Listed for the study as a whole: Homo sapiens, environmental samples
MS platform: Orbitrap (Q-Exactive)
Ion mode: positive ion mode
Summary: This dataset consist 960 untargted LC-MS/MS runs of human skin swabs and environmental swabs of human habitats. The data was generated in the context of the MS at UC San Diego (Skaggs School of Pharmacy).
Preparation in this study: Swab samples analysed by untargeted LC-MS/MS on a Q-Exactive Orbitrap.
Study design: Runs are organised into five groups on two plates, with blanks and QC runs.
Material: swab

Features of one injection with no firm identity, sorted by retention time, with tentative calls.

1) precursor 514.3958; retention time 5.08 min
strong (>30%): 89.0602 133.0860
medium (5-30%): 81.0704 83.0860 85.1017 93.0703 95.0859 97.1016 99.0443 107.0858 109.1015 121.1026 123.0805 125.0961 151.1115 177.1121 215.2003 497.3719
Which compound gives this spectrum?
Likely formula C25H52O9 ([M+NH4]+, ion C25H56NO9+). (p = 0.83).
Peaks: 215.2003 C13H27O2+; 177.1121 C8H17O4+; 151.1115 C10H15O+; 133.0860 C6H13O3+; 109.1015 C8H13+; 107.0858 C8H11+; 99.0443 C5H7O2+; 97.1016 C7H13+; 95.0859 C7H11+; 93.0703 C7H9+; 89.0602 C4H9O2+; 85.1017 C6H13+; 83.0860 C6H11+; 81.0704 C6H9+
Ranked candidates for C25H52O9 [M+NH4]+: CCCCCCCCCOCCOCCOCCOCCOCCOCCOCCOCCO: 0.38; other: 0.62

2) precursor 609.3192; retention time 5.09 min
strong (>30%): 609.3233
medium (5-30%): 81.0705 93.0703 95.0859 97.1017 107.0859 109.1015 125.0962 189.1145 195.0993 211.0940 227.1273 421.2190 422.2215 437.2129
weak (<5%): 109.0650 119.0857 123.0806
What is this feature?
Small ions: 119.0857 C9H11+, 109.1015 C8H13+, 109.0650 C7H9O+, 107.0859 C8H11+, 97.1017 C7H13+, 95.0859 C7H11+, 93.0703 C7H9+, 81.0705 C6H9+.

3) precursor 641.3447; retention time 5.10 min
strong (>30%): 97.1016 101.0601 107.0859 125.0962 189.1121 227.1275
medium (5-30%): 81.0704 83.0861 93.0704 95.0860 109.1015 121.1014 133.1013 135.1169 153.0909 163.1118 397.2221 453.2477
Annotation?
Small ions: 163.1118 C11H15O+, 135.1169 C10H15+, 133.1013 C10H13+, 109.1015 C8H13+, 107.0859 C8H11+, 101.0601 C5H9O2+, 97.1016 C7H13+, 95.0860 C7H11+, 93.0704 C7H9+, 83.0861 C6H11+, 81.0704 C6H9+. Tentative formulas, best first: C33H54O10P+ (score 0.27, explains 100%).

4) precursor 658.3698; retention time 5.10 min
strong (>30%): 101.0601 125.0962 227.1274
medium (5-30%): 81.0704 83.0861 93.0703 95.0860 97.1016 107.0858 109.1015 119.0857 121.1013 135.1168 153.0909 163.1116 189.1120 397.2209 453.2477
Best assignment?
Small ions: 135.1168 C10H15+, 119.0857 C9H11+, 109.1015 C8H13+, 107.0858 C8H11+, 101.0601 C5H9O2+, 97.1016 C7H13+, 95.0860 C7H11+, 93.0703 C7H9+, 83.0861 C6H11+, 81.0704 C6H9+. Tentative formulas, best first: C35H52N3O9+ (score 0.13, explains 97%).

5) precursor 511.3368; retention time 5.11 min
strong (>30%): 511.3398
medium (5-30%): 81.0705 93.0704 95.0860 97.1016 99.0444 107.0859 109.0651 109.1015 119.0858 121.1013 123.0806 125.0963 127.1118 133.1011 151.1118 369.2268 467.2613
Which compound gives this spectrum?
Best ion formula, uncertain: C30H48NaO5+. (p = 0.62).
Peaks: 511.3398 C30H48NaO5+ precursor; 151.1118 C10H15O+; 133.1011 C10H13+; 127.1118 C8H15O+; 119.0858 C9H11+; 109.1015 C8H13+; 109.0651 C7H9O+; 107.0859 C8H11+; 99.0444 C5H7O2+; 97.1016 C7H13+; 95.0860 C7H11+; 93.0704 C7H9+; 81.0705 C6H9+

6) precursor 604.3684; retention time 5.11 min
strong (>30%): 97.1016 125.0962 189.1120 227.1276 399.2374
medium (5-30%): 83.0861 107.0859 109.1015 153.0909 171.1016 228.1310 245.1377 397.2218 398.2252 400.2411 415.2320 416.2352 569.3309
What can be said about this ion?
Best ion formula, uncertain: C30H54NO11+.
Peaks: 569.3309 C30H49O10+ (H2O + NH3 lost); 415.2320 C21H35O8+; 399.2374 C21H35O7+; 397.2218 C21H33O7+; 245.1377 C12H21O5+; 227.1276 C12H19O4+; 189.1120 C9H17O4+; 171.1016 C9H15O3+; 153.0909 C9H13O2+; 109.1015 C8H13+; 107.0859 C8H11+; 97.1016 C7H13+; 83.0861 C6H11+

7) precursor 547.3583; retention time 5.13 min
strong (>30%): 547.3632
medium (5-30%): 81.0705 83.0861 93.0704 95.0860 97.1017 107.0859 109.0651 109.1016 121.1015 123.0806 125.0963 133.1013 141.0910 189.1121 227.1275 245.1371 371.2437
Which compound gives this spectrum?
Best ion formula, uncertain: C30H52NaO7+. A better scan would help confirm this. (p = 0.51).
Peaks: 547.3632 C30H52NaO7+ precursor; 371.2437 C20H35O6+; 245.1371 C10H22NaO5+; 227.1275 C12H19O4+; 189.1121 C9H17O4+; 141.0910 C8H13O2+; 133.1013 C10H13+; 109.1016 C8H13+; 109.0651 C7H9O+; 107.0859 C8H11+; 97.1017 C7H13+; 95.0860 C7H11+; 93.0704 C7H9+; 83.0861 C6H11+; 81.0705 C6H9+

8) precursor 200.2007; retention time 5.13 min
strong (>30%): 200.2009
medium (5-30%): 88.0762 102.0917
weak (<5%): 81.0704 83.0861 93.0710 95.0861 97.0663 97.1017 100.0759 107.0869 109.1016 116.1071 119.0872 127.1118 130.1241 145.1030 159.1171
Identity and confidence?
[M+H]+ of C12H25NO; probably Dodecanamide, CCCCCCCCCCCC(N)=O or a near isomer. (p = 0.74).
Peaks: 200.2009 C12H26NO+ precursor; 127.1118 C8H15O+ (C4H11N lost); 116.1071 C6H14NO+ (C6H12 lost); 109.1016 C8H13+ (C4H13NO lost); 102.0917 C5H12NO+ (C7H14 lost); 100.0759 C5H10NO+; 97.1017 C7H13+; 95.0861 C7H11+; 88.0762 C4H10NO+; 83.0861 C6H11+; 81.0704 C6H9+
Ranked candidates for C12H25NO [M+H]+: Dodecanamide, CCCCCCCCCCCC(N)=O: 0.74; other: 0.26

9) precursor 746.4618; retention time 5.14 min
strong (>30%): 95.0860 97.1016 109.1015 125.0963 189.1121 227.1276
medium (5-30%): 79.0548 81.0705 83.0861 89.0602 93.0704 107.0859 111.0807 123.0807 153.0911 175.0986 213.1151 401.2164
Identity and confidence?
Small ions: 111.0807 C7H11O+, 109.1015 C8H13+, 107.0859 C8H11+, 97.1016 C7H13+, 95.0860 C7H11+, 93.0704 C7H9+, 89.0602 C4H9O2+, 83.0861 C6H11+, 81.0705 C6H9+, 79.0548 C6H7+. Commonly read as 89.0602 (polyethylene glycol unit), though other structures fit.

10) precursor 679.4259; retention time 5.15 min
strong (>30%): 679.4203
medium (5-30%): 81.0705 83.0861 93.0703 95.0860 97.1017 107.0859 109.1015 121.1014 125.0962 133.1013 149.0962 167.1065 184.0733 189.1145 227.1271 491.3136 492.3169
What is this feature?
Small ions: 149.0962 C10H13O+, 133.1013 C10H13+, 109.1015 C8H13+, 107.0859 C8H11+, 97.1017 C7H13+, 95.0860 C7H11+, 93.0703 C7H9+, 83.0861 C6H11+, 81.0705 C6H9+.

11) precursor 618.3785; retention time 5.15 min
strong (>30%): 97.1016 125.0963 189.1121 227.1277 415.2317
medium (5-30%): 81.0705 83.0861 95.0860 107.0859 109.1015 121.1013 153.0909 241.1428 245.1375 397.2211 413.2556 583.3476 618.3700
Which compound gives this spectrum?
Small ions: 109.1015 C8H13+, 107.0859 C8H11+, 97.1016 C7H13+, 95.0860 C7H11+, 83.0861 C6H11+, 81.0705 C6H9+.

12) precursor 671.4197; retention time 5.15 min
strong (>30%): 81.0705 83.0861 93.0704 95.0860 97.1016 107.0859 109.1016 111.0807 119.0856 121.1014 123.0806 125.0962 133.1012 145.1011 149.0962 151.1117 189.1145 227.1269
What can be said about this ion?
Small ions: 151.1117 C10H15O+, 149.0962 C10H13O+, 145.1011 C11H13+, 133.1012 C10H13+, 119.0856 C9H11+, 111.0807 C7H11O+, 109.1016 C8H13+, 107.0859 C8H11+, 97.1016 C7H13+, 95.0860 C7H11+, 93.0704 C7H9+, 83.0861 C6H11+, 81.0705 C6H9+.

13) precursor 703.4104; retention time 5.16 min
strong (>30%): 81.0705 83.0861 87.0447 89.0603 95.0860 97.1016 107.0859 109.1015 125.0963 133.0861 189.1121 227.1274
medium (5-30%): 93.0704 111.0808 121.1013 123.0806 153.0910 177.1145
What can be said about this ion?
Tentative formulas, best first: C32H63O16+ (score 0.61, explains 96%). The first would be C32H62O16 as [M+H]+. Assuming C32H63O16+: peaks explained: 227.1274 C12H19O4+, 189.1121 C9H17O4+, 153.0910 C9H13O2+, 133.0861 C6H13O3+, 111.0808 C7H11O+, 109.1015 C8H13+, 107.0859 C8H11+, 97.1016 C7H13+, 95.0860 C7H11+, 93.0704 C7H9+, 89.0603 C4H9O2+, 87.0447 C4H7O2+, 83.0861 C6H11+, 81.0705 C6H9+.

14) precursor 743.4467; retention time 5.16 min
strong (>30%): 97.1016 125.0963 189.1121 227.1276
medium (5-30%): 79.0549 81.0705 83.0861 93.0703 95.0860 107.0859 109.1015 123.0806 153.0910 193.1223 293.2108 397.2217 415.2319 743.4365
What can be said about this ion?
Small ions: 109.1015 C8H13+, 107.0859 C8H11+, 97.1016 C7H13+, 95.0860 C7H11+, 93.0703 C7H9+, 83.0861 C6H11+, 81.0705 C6H9+, 79.0549 C6H7+. Tentative formulas, best first: C41H63N2O10+ (score 0.15, explains 96%).

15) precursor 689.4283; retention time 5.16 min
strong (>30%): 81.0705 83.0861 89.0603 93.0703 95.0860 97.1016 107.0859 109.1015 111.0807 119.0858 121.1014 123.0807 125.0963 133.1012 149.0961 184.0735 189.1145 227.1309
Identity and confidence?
Small ions: 149.0961 C10H13O+, 133.1012 C10H13+, 119.0858 C9H11+, 111.0807 C7H11O+, 109.1015 C8H13+, 107.0859 C8H11+, 97.1016 C7H13+, 95.0860 C7H11+, 93.0703 C7H9+, 89.0603 C4H9O2+, 83.0861 C6H11+, 81.0705 C6H9+. Commonly read as 89.0603 (polyethylene glycol unit), though other structures fit.

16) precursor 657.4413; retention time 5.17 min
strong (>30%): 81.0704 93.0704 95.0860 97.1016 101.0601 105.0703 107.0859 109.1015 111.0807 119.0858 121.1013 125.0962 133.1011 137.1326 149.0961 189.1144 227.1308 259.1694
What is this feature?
[M+H]+ of C32H64O13; best candidate, uncertain: CCCCCCCCCC(=O)OCCOCCOCCOCCOCCOCCOCCOCCOCCOCCOCCO. A better scan would help confirm this. (p = 0.64).
Peaks: 259.1694 C17H23O2+; 149.0961 C10H13O+; 137.1326 C10H17+; 133.1011 C10H13+; 119.0858 C9H11+; 111.0807 C7H11O+; 109.1015 C8H13+; 107.0859 C8H11+; 105.0703 C8H9+; 101.0601 C5H9O2+; 97.1016 C7H13+; 95.0860 C7H11+; 93.0704 C7H9+; 81.0704 C6H9+
Ranked candidates for C32H64O13 [M+H]+: CCCCCCCCCC(=O)OCCOCCOCCOCCOCCOCCOCCOCCOCCOCCOCCO: 0.64; other: 0.36

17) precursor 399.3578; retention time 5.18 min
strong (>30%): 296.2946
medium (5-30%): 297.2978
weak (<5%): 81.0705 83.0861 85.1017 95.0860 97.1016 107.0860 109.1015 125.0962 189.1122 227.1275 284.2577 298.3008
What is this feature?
[M+H]+ of C23H46N2O3; probably pendecamaine, CCCCCCCCCCCCCCCC(=O)NCCC[N+](C)(C)CC(=O)[O-] or a near isomer. Class: Carboxylic acids and derivatives. (p = 0.79).
Peaks: 296.2946 C19H38NO+
Ranked candidates for C23H46N2O3 [M+H]+: pendecamaine, CCCCCCCCCCCCCCCC(=O)NCCC[N+](C)(C)CC(=O)[O-]: 0.79; other: 0.21

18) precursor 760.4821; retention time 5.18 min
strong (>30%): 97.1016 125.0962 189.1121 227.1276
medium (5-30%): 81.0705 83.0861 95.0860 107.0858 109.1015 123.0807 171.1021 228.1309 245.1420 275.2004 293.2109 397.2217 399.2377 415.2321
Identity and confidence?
Likely formula C39H66O13 ([M+NH4]+, ion C39H70NO13+). (p = 0.86).
Peaks: 415.2321 C21H35O8+; 399.2377 C21H35O7+; 397.2217 C21H33O7+; 293.2109 C18H29O3+; 275.2004 C18H27O2+; 245.1420 C15H19NO2+•; 227.1276 C12H19O4+; 189.1121 C9H17O4+; 171.1021 C9H15O3+; 109.1015 C8H13+; 107.0858 C8H11+; 97.1016 C7H13+; 95.0860 C7H11+; 83.0861 C6H11+; 81.0705 C6H9+

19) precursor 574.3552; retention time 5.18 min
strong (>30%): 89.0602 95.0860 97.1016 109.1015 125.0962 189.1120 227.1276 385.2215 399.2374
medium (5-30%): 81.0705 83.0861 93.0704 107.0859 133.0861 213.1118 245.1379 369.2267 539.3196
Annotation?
Neutral losses: H2O + NH3 to 539.3196. Small ions: 133.0861 C6H13O3+, 109.1015 C8H13+, 107.0859 C8H11+, 97.1016 C7H13+, 95.0860 C7H11+, 93.0704 C7H9+, 89.0602 C4H9O2+, 83.0861 C6H11+, 81.0705 C6H9+. Commonly read as 133.0861 (polyethylene glycol unit), 89.0602 (polyethylene glycol unit), though other structures fit.

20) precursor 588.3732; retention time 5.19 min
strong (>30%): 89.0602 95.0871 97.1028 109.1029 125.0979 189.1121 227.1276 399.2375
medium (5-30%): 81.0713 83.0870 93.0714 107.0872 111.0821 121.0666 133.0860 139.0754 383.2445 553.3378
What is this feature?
Best ion formula, uncertain: C30H54NO10+. Another ion of the same compound would help confirm this.

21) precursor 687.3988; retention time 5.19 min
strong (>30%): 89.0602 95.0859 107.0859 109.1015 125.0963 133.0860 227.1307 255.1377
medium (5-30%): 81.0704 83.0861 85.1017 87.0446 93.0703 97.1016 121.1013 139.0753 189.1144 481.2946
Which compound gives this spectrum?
Small ions: 133.0860 C6H13O3+, 109.1015 C8H13+, 107.0859 C8H11+, 97.1016 C7H13+, 95.0859 C7H11+, 93.0703 C7H9+, 89.0602 C4H9O2+, 87.0446 C4H7O2+, 85.1017 C6H13+, 83.0861 C6H11+, 81.0704 C6H9+. Commonly read as 133.0860 (polyethylene glycol unit), 89.0602 (polyethylene glycol unit), though other structures fit.

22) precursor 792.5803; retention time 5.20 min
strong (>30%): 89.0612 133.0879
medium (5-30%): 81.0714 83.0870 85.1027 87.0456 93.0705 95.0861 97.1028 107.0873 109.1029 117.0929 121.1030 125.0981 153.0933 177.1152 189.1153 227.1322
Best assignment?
Small ions: 95.0861 C7H11+, 93.0705 C7H9+.

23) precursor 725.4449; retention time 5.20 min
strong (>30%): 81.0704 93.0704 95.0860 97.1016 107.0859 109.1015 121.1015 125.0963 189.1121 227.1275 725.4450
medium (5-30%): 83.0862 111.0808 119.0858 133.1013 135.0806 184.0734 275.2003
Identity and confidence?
Best ion formula, uncertain: C34H70KO13+. Another ion of the same compound would help confirm this. (p = 0.57).
Peaks: 725.4450 C34H70KO13+ precursor; 275.2003 C18H27O2+; 227.1275 C12H19O4+; 189.1121 C9H17O4+; 184.0734 C9H12O4+•; 133.1013 C10H13+; 119.0858 C9H11+; 111.0808 C7H11O+; 109.1015 C8H13+; 107.0859 C8H11+; 97.1016 C7H13+; 95.0860 C7H11+; 93.0704 C7H9+; 83.0862 C6H11+; 81.0704 C6H9+

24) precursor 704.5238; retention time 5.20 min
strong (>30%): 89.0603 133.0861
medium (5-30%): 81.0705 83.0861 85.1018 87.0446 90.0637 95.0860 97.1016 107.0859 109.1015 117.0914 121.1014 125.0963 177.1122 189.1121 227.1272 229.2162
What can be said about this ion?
Tentative formulas, best first: C38H75NO8P+ (score 0.54, explains 94%). The first would be C38H74NO8P as [M+H]+. Assuming C38H75NO8P+: fragment formulas: 229.2162 C14H29O2+, 227.1272 C12H19O4+, 189.1121 C9H17O4+, 117.0914 C6H13O2+, 109.1015 C8H13+, 107.0859 C8H11+, 97.1016 C7H13+, 95.0860 C7H11+, 87.0446 C4H7O2+, 85.1018 C6H13+, 83.0861 C6H11+, 81.0705 C6H9+.

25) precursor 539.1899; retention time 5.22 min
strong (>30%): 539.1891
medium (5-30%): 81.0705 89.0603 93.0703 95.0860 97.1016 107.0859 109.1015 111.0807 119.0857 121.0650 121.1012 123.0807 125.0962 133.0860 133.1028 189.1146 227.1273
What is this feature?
Likely formula C27H32O10 ([M+Na]+, ion C27H32NaO10+). Another ion of the same compound would help confirm this. (p = 0.74).
Peaks: 539.1891 C27H32NaO10+ precursor; 227.1273 C12H19O4+; 133.0860 C6H13O3+; 121.0650 C8H9O+; 119.0857 C9H11+; 111.0807 C7H11O+; 109.1015 C8H13+; 107.0859 C8H11+; 97.1016 C7H13+; 95.0860 C7H11+; 93.0703 C7H9+; 89.0603 C4H9O2+; 81.0705 C6H9+
